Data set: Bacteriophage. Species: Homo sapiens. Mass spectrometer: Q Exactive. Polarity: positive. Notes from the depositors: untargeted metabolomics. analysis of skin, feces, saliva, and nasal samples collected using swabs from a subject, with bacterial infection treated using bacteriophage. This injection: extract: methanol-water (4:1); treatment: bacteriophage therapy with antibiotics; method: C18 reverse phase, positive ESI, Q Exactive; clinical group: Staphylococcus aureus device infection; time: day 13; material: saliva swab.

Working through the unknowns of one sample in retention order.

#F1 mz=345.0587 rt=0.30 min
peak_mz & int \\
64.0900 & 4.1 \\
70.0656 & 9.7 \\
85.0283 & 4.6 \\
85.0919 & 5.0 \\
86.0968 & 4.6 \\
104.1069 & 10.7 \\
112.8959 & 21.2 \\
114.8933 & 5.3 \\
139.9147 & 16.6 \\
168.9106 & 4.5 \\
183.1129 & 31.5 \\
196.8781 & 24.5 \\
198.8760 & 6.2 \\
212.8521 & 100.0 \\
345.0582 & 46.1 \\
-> By mass alone: 104.1069 C5H14NO+, 70.0656 C4H8N+. No formula scored well. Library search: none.

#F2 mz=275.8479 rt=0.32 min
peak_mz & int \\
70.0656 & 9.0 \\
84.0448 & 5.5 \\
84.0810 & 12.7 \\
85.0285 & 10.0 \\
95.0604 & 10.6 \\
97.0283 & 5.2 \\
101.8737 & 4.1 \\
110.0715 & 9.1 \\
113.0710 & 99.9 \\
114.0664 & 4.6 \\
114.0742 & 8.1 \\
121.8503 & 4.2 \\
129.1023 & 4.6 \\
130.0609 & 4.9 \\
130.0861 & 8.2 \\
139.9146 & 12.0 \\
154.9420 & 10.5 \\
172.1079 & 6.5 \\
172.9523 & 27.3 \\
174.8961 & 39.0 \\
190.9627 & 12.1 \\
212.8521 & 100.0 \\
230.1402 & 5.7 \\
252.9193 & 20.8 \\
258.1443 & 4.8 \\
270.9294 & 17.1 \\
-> By mass alone: 70.0656 C4H8N+. No formula scored well. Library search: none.

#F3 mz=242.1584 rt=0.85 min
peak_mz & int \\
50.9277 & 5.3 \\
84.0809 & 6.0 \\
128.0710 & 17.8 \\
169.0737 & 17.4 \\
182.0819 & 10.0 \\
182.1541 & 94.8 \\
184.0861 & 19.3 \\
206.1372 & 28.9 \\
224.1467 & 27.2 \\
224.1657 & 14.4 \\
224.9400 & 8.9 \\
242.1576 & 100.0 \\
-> Mass differences fit 2 H2O to 206.1372. By mass alone: 84.0809 C5H10N+. No formula scored well. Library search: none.

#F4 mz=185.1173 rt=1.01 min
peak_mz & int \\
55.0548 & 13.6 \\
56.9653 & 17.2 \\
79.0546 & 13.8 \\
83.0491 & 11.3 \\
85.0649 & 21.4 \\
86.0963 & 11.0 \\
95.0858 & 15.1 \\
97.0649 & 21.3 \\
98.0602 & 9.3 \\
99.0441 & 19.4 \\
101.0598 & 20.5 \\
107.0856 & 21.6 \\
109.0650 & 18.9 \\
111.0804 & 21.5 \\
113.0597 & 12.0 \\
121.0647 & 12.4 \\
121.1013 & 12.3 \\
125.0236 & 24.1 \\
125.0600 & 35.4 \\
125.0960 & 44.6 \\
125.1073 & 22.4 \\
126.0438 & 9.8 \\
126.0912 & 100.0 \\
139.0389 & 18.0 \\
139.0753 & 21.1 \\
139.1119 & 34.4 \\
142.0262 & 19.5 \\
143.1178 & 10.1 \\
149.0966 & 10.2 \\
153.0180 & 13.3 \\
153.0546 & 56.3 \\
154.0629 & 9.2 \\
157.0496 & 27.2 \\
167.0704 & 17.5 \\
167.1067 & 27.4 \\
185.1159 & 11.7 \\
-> Mass differences fit H2O to 167.1067, CH2O2 to 139.1119, C2H6O to 139.0753, C2H4O2 to 125.0960. By mass alone: 143.1178 C7H15N2O+, 139.1119 C9H15O+, 126.0912 C7H12NO+, 125.1073 C7H13N2+, 125.0960 C8H13O+, 125.0600 C7H9O2+, 121.1013 C9H13+, 113.0597 C6H9O2+, 111.0804 C7H11O+, 109.0650 C7H9O+, 107.0856 C8H11+, 101.0598 C5H9O2+, 99.0441 C5H7O2+, 97.0649 C6H9O+, 95.0858 C7H11+, 85.0649 C5H9O+, 83.0491 C5H7O+, 79.0546 C6H7+, 55.0548 C4H7+. No formula scored well. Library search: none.

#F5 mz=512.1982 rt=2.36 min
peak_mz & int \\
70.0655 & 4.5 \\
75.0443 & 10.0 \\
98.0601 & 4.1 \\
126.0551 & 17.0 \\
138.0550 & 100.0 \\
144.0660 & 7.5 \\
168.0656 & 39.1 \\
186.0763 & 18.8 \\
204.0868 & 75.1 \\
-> [M+H-H2O]+ of C20H35NO15; a weak lead is globo-H, CC(=O)NC1C(O)OC(CO)C(O)C1OC1OC(CO)C(O)C(O)C1OC1OC(C)C(O)C(O)C1O or something close to it. Likely class: Organooxygen compounds. Estimated probability 0.52.
Possible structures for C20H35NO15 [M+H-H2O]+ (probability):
globo-H, CC(=O)NC1C(O)OC(CO)C(O)C1OC1OC(CO)C(O)C(O)C1OC1OC(C)C(O)C(O)C1O (31%)
Glycan Le-X Trisaccharide, CC(=O)NC1C(O)OC(CO)C(OC2OC(CO)C(O)C(O)C2O)C1OC1OC(C)C(O)C(O)C1O (8%)
Glycan Le-A Trisaccharide, CC(=O)NC1C(O)OC(CO)C(OC2OC(C)C(O)C(O)C2O)C1OC1OC(CO)C(O)C(O)C1O (6%)
not listed (55%)
Annotated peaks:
m/z 204.0868 C8H14NO5+
m/z 186.0763 C8H12NO4+
m/z 168.0656 C8H10NO3+
m/z 144.0660 C6H10NO3+
m/z 138.0550 C7H8NO2+
m/z 126.0551 C6H8NO2+
m/z 98.0601 C5H8NO+
m/z 75.0443 C3H7O2+
m/z 70.0655 C4H8N+

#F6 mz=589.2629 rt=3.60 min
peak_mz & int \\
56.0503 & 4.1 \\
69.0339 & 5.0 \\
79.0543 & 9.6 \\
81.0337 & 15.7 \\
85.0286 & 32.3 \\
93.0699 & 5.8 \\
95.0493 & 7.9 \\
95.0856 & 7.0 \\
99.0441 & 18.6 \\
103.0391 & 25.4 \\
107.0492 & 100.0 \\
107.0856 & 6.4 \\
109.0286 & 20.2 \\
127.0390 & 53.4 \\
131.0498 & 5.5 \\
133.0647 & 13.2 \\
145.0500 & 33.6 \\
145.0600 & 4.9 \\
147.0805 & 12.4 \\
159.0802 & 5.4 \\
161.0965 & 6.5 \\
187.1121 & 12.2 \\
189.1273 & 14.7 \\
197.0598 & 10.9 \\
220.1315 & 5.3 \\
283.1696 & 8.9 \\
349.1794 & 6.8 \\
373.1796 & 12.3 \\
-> By mass alone: 159.0802 C11H11O+, 145.0500 C6H9O4+, 127.0390 C6H7O3+, 109.0286 C6H5O2+, 107.0856 C8H11+, 107.0492 C7H7O+, 103.0391 C4H7O3+, 99.0441 C5H7O2+, 95.0856 C7H11+, 95.0493 C6H7O+, 93.0699 C7H9+, 85.0286 C4H5O2+, 81.0337 C5H5O+, 79.0543 C6H7+, 69.0339 C4H5O+. Ranked ion formulas (unconfirmed): C31H41O11+ 0.14. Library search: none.

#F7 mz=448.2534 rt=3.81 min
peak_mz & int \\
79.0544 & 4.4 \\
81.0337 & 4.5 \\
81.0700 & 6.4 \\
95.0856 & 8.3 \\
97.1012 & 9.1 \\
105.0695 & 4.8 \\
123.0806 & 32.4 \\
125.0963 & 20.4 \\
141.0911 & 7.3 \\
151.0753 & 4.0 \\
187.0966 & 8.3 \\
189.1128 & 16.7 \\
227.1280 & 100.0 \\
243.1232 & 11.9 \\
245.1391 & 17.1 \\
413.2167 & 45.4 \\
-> Ion formula probably C21H38NO9+.
Annotated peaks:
m/z 413.2167 C21H33O8+ (H2O + NH3 lost)
m/z 245.1391 C12H21O5+
m/z 243.1232 C12H19O5+
m/z 227.1280 C12H19O4+
m/z 189.1128 C9H17O4+
m/z 187.0966 C9H15O4+
m/z 151.0753 C9H11O2+
m/z 141.0911 C8H13O2+
m/z 125.0963 C8H13O+
m/z 123.0806 C8H11O+
m/z 105.0695 C8H9+
m/z 97.1012 C7H13+
m/z 95.0856 C7H11+
m/z 81.0700 C6H9+
m/z 81.0337 C5H5O+
m/z 79.0544 C6H7+

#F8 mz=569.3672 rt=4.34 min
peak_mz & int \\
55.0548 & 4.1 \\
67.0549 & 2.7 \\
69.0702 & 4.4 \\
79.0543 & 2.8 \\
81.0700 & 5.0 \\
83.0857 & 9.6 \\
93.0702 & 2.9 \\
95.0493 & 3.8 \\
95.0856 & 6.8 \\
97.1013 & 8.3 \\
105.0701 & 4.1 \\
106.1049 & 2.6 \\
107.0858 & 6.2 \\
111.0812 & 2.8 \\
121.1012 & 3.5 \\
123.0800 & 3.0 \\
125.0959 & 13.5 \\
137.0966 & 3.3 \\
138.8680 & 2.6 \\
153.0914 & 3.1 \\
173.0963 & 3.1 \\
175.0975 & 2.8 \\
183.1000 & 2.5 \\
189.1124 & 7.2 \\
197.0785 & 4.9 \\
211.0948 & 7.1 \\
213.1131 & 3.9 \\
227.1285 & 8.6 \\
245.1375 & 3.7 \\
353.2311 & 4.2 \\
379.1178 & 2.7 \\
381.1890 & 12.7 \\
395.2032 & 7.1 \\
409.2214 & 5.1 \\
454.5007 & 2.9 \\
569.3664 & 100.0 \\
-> By mass alone: 153.0914 C9H13O2+, 137.0966 C9H13O+, 125.0959 C8H13O+, 121.1012 C9H13+, 107.0858 C8H11+, 105.0701 C8H9+, 97.1013 C7H13+, 95.0856 C7H11+, 95.0493 C6H7O+, 93.0702 C7H9+, 83.0857 C6H11+, 81.0700 C6H9+, 79.0543 C6H7+, 69.0702 C5H9+, 55.0548 C4H7+. No formula scored well. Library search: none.

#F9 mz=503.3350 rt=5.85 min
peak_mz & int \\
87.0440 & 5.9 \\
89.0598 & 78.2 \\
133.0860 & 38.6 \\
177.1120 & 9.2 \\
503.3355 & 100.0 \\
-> Ion C25H52KO7+, likely [M+K]+ of C25H52O7; structure open. Likely class: Organooxygen compounds. This ion alone may not settle the call. Estimated probability 0.87.
Annotated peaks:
m/z 503.3355 C25H52KO7+ (precursor)
m/z 87.0440 C4H7O2+

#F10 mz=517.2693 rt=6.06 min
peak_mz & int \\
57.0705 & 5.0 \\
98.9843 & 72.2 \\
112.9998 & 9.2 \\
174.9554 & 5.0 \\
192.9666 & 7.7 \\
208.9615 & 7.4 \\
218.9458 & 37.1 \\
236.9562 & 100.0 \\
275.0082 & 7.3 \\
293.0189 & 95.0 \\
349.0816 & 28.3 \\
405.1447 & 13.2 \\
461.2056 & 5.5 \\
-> By mass alone: 57.0705 C4H9+. Ranked ion formulas (unconfirmed): C22H47O9P2+ 0.18. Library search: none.

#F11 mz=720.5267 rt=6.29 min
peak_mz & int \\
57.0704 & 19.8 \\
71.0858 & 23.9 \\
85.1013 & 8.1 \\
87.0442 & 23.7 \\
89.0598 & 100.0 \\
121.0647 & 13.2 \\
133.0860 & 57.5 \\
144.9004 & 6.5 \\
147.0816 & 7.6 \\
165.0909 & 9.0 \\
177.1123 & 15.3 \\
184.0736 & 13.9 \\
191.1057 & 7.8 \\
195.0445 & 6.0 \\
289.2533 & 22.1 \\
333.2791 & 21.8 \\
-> Ion formula probably C38H74NO11+. Estimated probability 0.55.
Possible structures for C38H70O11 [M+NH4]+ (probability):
CCCCCCCCCCCCc1ccc(OCCOCCOCCOCCOCCOCCOCCOCCOCCOCCO)cc1 (in silico) (22%)
not listed (78%)
Annotated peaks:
m/z 333.2791 C22H37O2+
m/z 289.2533 C20H33O+
m/z 195.0445 C13H7O2+
m/z 184.0736 C9H12O4+•
m/z 165.0909 C10H13O2+
m/z 121.0647 C8H9O+
m/z 87.0442 C4H7O2+
m/z 85.1013 C6H13+
m/z 71.0858 C5H11+
m/z 57.0704 C4H9+

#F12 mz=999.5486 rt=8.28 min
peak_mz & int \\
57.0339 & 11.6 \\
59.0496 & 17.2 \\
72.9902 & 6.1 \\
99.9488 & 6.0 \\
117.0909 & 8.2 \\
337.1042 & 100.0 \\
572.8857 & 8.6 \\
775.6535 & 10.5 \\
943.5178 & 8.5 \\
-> By mass alone: 117.0909 C6H13O2+, 59.0496 C3H7O+, 57.0339 C3H5O+. No formula scored well. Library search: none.
